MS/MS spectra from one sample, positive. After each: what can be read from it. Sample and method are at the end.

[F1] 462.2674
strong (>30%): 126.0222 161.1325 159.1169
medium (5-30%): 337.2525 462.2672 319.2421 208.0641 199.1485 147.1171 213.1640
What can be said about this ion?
Tentative composition C26H40NO4S+. It comes off at 3.3 min.

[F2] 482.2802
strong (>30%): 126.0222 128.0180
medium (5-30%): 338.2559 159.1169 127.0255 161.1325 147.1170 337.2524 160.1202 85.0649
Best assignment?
Small ions: 161.1325 C12H17+, 159.1169 C12H15+, 147.1170 C11H15+. It comes off at 3.4 min.

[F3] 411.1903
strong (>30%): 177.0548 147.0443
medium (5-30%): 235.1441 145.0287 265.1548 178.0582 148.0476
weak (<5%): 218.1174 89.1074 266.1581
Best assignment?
[M+H]+ of C23H26N2O5, probably COc1cc(C=CC(=O)NCCCCNC(=O)C=Cc2ccc(O)cc2)ccc1O. Class: Cinnamic acids and derivatives. It comes off at 3.4 min.
Possible structures for C23H26N2O5 [M+H]+ (probability): COc1cc(C=CC(=O)NCCCCNC(=O)C=Cc2ccc(O)cc2)ccc1O, p=72%; Coumaroyl feruloylputrescine, COc1cc(C=CC(=O)N(CCCCN)C(=O)C=Cc2ccc(O)cc2)ccc1O, p=4%; not listed, p=24%

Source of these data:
Organism: Mus musculus
Mass spectrometer: Q Exactive
Treatment: mono-colonized with Acinetobacter lwoffii
Material: feces
Dataset: Mono-Colonized GF Reporter Mice
Tags: Germ-free, Mouse
